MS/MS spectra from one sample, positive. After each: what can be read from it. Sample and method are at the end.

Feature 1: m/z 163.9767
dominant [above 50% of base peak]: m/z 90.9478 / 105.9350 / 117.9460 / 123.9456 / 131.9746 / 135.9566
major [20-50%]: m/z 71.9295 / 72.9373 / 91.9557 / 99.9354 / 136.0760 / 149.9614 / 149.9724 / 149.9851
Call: Likely inorganic or metal-containing ion. (p = 0.80). RT = 351 s

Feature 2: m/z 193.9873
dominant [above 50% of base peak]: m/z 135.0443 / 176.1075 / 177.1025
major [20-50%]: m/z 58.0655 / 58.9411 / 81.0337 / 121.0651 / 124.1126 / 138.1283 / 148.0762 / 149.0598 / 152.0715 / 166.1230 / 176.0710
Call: Unassigned. RT = 351 s

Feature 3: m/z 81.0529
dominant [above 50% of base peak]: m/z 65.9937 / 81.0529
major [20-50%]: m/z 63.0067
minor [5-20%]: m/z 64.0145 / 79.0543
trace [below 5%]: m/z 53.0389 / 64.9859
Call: Ion formula probably C5H6N+. What was isolated is the M+1 isotope of that ion. RT = 355 s

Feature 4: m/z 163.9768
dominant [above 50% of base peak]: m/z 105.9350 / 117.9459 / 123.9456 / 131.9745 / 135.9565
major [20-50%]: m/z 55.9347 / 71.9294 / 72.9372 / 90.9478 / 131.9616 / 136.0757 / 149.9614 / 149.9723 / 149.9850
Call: Likely inorganic or metal-containing ion. (p = 0.80). RT = 361 s

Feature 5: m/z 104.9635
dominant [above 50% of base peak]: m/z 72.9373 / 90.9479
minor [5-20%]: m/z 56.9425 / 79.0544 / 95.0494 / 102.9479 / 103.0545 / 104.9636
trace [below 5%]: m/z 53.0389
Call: Probably not a sample metabolite as such: iron adduct ion, FeCH5O2+. (p = 0.97). RT = 357 s

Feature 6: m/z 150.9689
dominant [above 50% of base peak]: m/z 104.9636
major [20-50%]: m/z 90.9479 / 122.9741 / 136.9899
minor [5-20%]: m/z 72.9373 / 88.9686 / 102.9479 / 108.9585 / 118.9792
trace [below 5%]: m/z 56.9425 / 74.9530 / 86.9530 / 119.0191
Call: Likely inorganic or metal-containing ion. (p = 0.80). RT = 358 s

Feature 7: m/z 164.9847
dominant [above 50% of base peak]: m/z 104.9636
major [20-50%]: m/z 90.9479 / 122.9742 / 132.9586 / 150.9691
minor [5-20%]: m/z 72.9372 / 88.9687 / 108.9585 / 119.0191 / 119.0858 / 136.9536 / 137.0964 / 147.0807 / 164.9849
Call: Probably not a sample metabolite as such: iron adduct ion, FeC3H9O4+. (p = 0.97). RT = 361 s

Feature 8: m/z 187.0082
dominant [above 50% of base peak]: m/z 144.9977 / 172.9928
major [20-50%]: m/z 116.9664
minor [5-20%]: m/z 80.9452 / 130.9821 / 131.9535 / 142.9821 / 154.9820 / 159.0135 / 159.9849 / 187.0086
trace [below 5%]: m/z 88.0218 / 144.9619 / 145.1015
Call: Mass differences fit CH4O to 154.9820, C2H2O to 144.9977. RT = 356 s

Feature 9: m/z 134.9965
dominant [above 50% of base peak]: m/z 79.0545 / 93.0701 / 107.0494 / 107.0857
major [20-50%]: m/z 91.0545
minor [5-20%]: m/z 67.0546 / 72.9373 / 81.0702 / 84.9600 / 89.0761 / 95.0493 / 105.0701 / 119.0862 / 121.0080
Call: Unknown. RT = 361 s

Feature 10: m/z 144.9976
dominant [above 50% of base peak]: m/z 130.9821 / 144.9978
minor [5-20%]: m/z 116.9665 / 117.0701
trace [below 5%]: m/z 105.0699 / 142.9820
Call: Likely inorganic or metal-containing ion. (p = 0.80). RT = 362 s

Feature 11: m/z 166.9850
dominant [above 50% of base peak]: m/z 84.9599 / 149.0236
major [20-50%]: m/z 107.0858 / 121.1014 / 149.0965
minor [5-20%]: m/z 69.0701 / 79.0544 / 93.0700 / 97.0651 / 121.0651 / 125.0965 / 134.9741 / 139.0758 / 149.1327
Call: Unassigned. RT = 346 s

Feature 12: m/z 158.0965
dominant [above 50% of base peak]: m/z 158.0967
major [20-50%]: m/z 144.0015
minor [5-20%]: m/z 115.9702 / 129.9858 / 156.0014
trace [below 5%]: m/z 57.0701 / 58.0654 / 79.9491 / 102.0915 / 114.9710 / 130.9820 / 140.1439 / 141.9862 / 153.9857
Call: Ion formula probably C11H12N+. The call may need more than this one scan. RT = 353 s

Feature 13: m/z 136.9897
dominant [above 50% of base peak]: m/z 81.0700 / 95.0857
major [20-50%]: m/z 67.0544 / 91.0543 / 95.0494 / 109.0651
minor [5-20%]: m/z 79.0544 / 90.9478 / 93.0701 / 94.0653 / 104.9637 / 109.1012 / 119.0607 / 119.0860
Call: Mass differences fit CH4O to 104.9637, C2H6O to 90.9478. RT = 357 s

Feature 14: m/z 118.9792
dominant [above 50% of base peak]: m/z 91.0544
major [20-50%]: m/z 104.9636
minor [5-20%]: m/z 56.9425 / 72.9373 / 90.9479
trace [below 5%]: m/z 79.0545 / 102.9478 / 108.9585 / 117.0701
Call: Mass differences fit C2H4 to 90.9479, C2H6O to 72.9373. RT = 348 s

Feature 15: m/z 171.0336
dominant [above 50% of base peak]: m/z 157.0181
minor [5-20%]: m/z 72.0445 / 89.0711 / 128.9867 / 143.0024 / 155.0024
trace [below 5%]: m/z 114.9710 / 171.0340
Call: Probably not a sample metabolite as such: calcium adduct ion, CaC7H10NNa+. (p = 0.72). RT = 358 s

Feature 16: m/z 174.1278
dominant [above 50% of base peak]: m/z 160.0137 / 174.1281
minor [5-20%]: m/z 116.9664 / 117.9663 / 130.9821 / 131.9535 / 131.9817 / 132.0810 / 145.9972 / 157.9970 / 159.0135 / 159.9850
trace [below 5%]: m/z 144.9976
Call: Ion formula probably C12H16N+. This ion alone may not settle the call. Some main peaks are unassigned, so the spectrum may be mixed. RT = 359 s

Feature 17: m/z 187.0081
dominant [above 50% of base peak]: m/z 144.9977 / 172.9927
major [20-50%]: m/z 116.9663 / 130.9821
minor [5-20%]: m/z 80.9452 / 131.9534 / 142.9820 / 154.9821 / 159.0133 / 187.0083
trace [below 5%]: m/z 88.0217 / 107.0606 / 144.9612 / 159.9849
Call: Mass differences fit CH4O to 154.9821, C2H2O to 144.9977. RT = 345 s

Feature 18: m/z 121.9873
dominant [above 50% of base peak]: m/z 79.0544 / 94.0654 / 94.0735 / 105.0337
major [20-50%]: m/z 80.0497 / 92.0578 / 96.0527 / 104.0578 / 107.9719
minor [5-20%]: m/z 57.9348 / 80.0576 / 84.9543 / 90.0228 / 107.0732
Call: Unknown. RT = 358 s

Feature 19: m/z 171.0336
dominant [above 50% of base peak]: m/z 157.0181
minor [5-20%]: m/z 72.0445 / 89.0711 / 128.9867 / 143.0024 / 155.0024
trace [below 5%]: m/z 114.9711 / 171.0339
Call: Probably not a sample metabolite as such: calcium adduct ion, CaC7H10NNa+. (p = 0.72). RT = 348 s

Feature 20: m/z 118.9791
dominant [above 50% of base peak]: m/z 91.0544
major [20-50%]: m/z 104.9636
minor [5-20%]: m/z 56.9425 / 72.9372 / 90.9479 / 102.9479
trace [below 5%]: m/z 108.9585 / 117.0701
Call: Mass differences fit C2H4 to 90.9479, C2H6O to 72.9372. RT = 359 s

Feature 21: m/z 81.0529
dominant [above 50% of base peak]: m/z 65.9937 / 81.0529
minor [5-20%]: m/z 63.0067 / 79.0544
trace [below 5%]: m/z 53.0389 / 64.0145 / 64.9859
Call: Ion formula probably C5H6N+. What was isolated is the M+1 isotope of that ion. RT = 344 s

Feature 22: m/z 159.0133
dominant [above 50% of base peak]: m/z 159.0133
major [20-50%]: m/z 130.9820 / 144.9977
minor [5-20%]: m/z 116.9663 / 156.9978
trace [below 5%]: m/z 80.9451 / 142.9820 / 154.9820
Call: Likely inorganic or metal-containing ion. A better scan would help confirm this. (p = 0.78). RT = 353 s

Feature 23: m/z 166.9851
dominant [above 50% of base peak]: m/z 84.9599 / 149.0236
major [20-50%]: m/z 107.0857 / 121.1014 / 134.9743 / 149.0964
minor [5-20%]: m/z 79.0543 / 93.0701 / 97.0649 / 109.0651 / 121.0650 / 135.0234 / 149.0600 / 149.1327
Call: No annotation. RT = 357 s

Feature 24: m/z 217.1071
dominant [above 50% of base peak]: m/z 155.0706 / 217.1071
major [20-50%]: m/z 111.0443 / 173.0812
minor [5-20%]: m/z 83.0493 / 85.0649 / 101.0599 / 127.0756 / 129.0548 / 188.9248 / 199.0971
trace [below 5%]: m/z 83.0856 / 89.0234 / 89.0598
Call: [M+H]+ of C10H16O5; a weak lead is Lactone G (AA-DEG), O=C1CCCCC(=O)OCCOCCO1 or something close to it. (p = 0.60). RT = 358 s.
Peaks:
- 83.0493 = C5H7O+
- 83.0856 = C6H11+
- 85.0649 = C5H9O+
- 101.0599 = C5H9O2+
- 111.0443 = C6H7O2+
- 127.0756 = C7H11O2+ (C3H6O3 lost)
- 129.0548 = C6H9O3+ (C4H8O2 lost)
- 155.0706 = C8H11O3+ (C2H6O2 lost)
- 173.0812 = C8H13O4+ (C2H4O lost)
- 199.0971 = C10H15O4+ (H2O lost)
- 217.1071 = C10H17O5+ (precursor)
Ranked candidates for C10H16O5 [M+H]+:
- Lactone G (AA-DEG), O=C1CCCCC(=O)OCCOCCO1 46%
- not listed 54%

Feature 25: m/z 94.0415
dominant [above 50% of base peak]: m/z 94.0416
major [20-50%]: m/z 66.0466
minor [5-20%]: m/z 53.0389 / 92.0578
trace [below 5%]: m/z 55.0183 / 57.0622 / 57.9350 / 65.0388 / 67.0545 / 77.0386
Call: Mass differences fit CO to 66.0466. Low-mass fragments fit 77.0386 C6H5+, 65.0388 C5H5+, 55.0183 C3H3O+, 53.0389 C4H5+. RT = 359 s

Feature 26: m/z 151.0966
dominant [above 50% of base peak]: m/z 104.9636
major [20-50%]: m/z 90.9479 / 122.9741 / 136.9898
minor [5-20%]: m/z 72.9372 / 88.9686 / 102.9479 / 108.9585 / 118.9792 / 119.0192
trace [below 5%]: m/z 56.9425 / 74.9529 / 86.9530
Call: C6H15O4+; most likely C6H14O4 as [M+H]+. No structure assigned. Some main peaks are unassigned, so the spectrum may be mixed. RT = 361 s

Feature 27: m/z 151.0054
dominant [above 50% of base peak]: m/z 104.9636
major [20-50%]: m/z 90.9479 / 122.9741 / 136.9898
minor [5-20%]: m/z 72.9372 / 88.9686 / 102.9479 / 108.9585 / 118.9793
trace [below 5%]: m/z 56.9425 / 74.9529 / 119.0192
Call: Likely inorganic or metal-containing ion. (p = 0.80). RT = 361 s

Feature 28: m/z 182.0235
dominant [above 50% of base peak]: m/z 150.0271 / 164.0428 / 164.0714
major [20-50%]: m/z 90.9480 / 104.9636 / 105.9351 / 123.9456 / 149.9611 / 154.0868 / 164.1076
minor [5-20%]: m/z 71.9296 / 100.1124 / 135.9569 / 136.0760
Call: Probably not a sample metabolite as such: iron adduct ion, FeC4H14O4+. A better scan would help confirm this. (p = 0.88). RT = 349 s

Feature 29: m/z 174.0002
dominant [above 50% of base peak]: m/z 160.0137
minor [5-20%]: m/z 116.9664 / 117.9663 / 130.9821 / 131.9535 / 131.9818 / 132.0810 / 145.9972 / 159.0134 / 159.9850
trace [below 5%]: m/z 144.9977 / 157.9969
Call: Mass differences fit C3H6 to 131.9535. RT = 345 s

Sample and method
MS platform: Q Exactive HF
Material: river surface water
Method: LC-HRMS Q Exactive HF, positive mode
Setting: river, Luxembourg monitoring
Extract: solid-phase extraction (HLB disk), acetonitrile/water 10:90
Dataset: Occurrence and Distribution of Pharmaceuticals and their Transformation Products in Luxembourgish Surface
